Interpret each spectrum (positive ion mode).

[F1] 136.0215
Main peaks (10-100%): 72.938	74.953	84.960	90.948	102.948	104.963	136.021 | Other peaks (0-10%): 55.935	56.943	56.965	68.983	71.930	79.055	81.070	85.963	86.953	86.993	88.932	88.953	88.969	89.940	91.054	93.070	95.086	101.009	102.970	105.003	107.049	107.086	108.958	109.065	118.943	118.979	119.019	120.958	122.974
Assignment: Likely inorganic or metal-containing ion. Estimated probability 0.80. Observed at 709 s.

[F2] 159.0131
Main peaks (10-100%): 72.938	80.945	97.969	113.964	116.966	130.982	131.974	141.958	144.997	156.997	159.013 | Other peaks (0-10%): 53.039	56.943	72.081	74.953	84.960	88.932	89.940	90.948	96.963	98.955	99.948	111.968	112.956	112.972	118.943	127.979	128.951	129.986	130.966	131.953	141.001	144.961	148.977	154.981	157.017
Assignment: Likely inorganic or metal-containing ion. Estimated probability 0.80. Observed at 710 s.

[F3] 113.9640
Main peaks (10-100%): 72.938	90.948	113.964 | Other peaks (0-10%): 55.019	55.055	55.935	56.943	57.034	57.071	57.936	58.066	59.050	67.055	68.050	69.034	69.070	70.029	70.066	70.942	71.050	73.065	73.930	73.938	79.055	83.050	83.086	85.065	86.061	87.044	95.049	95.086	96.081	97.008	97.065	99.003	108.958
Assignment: Probably not a sample metabolite as such: iron adduct ion, FeC2H4NO+. Estimated probability 0.95. Observed at 711 s.

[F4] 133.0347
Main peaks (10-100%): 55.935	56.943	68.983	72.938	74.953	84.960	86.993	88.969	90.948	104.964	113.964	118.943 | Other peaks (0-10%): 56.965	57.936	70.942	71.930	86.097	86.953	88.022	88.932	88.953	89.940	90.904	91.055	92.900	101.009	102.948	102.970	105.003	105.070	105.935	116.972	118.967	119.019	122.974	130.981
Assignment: Mass differences fit C2H6O to 86.993. Observed at 718 s.

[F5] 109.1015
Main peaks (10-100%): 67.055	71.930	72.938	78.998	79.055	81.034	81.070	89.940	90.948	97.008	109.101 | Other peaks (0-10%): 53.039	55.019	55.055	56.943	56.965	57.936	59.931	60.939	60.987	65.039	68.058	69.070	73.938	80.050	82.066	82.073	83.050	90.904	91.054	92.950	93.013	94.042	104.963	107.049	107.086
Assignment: Ion formula probably C8H13+. Observed at 719 s.

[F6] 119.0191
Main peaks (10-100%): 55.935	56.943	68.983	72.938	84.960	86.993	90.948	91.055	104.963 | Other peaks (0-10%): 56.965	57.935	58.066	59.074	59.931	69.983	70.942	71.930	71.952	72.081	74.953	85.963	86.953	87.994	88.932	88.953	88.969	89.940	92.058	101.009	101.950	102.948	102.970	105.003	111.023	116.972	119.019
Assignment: Likely inorganic or metal-containing ion. Estimated probability 0.80. Observed at 721 s.

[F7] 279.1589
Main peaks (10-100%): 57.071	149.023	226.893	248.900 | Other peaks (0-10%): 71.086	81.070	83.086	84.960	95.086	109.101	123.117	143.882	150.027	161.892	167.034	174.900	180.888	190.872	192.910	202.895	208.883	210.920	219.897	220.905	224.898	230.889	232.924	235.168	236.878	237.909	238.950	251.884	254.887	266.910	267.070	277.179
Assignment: Likely formula C16H22O4 ([M+H]+, ion C16H23O4+). Estimated probability 0.73. Observed at 723 s.
Possible structures for C16H22O4 [M+H]+ (probability): Octyl hydrogen phthalate, CCCCCCCCOC(=O)c1ccccc1C(=O)O (0.12); MEHP, CCCCC(CC)COC(=O)c1ccccc1C(=O)O (0.08); Diisobutyl phthalate, CC(C)COC(=O)c1ccccc1C(=O)OCC(C)C (0.08); Dibutyl phthalate, CCCCOC(=O)c1ccccc1C(=O)OCCCC (0.05); other (0.67)
Assigned peaks: 149.023 C8H5O3+; 57.071 C4H9+

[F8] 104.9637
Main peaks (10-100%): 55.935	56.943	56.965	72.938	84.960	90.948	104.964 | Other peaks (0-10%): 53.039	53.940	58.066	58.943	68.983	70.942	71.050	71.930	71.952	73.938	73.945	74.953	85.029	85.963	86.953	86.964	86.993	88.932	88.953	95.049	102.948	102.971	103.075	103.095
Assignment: Likely inorganic or metal-containing ion. Estimated probability 0.80. Observed at 724 s.

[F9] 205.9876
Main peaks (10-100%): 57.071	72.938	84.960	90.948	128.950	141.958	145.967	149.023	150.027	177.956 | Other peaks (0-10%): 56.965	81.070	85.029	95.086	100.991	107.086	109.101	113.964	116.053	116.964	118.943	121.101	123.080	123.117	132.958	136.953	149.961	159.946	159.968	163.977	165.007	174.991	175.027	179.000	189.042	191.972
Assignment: Mass differences fit C2H4 to 177.956, C2H4O2 to 145.967. Observed at 724 s.

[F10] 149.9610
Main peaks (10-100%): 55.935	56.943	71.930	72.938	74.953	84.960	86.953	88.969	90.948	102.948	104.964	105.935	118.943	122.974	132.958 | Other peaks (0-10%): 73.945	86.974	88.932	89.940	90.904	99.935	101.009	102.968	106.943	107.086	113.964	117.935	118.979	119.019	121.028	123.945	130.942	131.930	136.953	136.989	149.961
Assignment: Likely inorganic or metal-containing ion. Estimated probability 0.80. Observed at 724 s.

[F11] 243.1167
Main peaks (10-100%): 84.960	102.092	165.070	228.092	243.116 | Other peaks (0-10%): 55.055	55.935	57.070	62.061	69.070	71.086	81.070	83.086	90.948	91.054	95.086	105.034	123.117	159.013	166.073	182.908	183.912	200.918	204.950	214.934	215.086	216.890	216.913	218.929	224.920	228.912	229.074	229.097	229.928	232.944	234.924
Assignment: [M+H-H2O]+ of C19H16O; best candidate, uncertain: Triphenylmethanol, OC(c1ccccc1)(c1ccccc1)c1ccccc1. Estimated probability 0.56. Observed at 724 s.
Possible structures (probability): Triphenylmethanol, OC(c1ccccc1)(c1ccccc1)c1ccccc1 as [M+H-H2O]+ (0.56); 9-phenyl-9H-fluorene, c1ccc(C2c3ccccc3-c3ccccc32)cc1 as [M+H]+ (0.03); other (0.41)
Assigned peaks: 243.116 C19H15+ precursor; 215.086 C17H11+ loss of C2H4; 165.070 C13H9+ loss of C6H6; 91.054 C7H7+

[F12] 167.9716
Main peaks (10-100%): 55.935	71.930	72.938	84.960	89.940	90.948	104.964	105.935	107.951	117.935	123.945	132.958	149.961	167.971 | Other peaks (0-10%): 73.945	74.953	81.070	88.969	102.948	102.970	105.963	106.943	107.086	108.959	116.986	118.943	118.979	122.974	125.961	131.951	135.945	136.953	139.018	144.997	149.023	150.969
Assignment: Likely inorganic or metal-containing ion. Estimated probability 0.80. Observed at 725 s.

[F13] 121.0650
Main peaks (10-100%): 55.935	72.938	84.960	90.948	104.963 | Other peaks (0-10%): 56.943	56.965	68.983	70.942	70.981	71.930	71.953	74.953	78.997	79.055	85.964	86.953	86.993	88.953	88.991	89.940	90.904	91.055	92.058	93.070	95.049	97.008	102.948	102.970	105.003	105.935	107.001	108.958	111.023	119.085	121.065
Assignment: Ion formula probably C8H9O+. This spectrum alone may not be enough to confirm it. Some main peaks are unassigned, so the spectrum may be mixed. Observed at 726 s.

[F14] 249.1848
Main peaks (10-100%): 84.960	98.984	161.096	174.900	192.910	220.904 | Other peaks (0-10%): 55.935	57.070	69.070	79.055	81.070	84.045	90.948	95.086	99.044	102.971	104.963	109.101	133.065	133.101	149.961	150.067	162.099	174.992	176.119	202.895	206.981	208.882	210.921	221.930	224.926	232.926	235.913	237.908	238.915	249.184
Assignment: Likely formula C16H24O2 ([M+H]+, ion C16H25O2+). Some main peaks are unassigned, so the spectrum may be mixed. Observed at 726 s.

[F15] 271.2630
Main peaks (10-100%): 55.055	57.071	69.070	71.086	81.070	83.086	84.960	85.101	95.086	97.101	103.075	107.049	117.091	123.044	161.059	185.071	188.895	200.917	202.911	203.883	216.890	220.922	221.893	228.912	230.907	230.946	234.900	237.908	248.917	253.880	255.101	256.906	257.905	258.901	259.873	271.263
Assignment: Likely formula C17H34O2 ([M+H]+, ion C17H35O2+). Some main peaks are unassigned, so the spectrum may be mixed. Observed at 726 s.

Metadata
Species: Nelumbo nucifera
Instrument: Q Exactive
Study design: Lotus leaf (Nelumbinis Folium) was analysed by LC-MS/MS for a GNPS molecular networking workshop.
Material: leaf
Method: Q Exactive
Project: Workshop molecular network
Repository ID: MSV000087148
